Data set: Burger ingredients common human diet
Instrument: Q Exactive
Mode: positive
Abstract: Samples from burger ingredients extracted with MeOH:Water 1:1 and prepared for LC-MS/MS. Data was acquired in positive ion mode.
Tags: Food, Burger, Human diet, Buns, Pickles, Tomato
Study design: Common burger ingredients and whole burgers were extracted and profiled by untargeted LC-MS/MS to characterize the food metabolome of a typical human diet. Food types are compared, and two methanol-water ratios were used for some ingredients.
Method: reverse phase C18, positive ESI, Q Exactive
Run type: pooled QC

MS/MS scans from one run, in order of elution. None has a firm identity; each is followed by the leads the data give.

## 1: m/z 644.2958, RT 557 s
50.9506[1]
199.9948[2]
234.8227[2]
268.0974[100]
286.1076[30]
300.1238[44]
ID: Ranked ion formulas (unconfirmed): C32H48NNaO9P+ (90% of fragment height). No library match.

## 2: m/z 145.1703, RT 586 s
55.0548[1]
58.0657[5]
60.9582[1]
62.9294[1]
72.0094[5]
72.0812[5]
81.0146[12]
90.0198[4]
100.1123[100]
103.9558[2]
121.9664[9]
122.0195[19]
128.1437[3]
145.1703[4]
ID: Ion C8H21N2+, likely [M+H]+ of C8H20N2; structure open. Class: Organonitrogen compounds.
Assigned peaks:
58.0657 C3H8N+
72.0812 C4H10N+
100.1123 C6H14N+
145.1703 C8H21N2+ precursor

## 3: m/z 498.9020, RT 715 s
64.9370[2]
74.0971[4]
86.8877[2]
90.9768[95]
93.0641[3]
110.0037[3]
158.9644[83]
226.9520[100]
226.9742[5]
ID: Likely salt cluster ion: C7H3O10F6Na6+.

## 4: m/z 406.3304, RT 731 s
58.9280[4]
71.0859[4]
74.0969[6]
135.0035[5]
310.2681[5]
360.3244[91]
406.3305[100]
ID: Ion C23H45NNaO3+, likely [M+Na]+ of C23H45NO3; structure open. Another ion of the same compound would help confirm this.
Assigned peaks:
71.0859 C5H11+
74.0969 C4H12N+
360.3244 C22H43NNaO+
406.3305 C23H45NNaO3+ precursor
